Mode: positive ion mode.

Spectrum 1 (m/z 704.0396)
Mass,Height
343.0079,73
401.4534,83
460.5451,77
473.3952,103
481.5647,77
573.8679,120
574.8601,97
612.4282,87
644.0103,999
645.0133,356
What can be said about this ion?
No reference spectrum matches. No formula scored well. tR 61 s.

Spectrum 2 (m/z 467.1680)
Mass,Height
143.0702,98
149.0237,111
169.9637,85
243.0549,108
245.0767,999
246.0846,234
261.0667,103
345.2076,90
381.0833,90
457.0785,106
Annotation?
The ion is C24H28NaO8+. tR 269 s.

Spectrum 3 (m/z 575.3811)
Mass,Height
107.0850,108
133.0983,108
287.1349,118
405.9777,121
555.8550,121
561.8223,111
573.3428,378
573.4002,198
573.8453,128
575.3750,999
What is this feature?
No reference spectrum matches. No formula scored well. Fragments with one fitting formula: 107.0850 C8H11+. tR 367 s.

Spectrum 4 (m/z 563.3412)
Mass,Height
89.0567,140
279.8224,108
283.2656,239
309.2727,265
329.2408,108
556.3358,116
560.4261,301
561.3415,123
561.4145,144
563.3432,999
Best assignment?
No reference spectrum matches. No formula scored well. tR 419 s.

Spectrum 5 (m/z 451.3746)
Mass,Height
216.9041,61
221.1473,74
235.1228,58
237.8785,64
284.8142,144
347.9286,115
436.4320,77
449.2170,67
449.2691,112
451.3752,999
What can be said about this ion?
Ion formula probably C26H52NaO4+. This ion alone may not settle the call. tR 492 s.
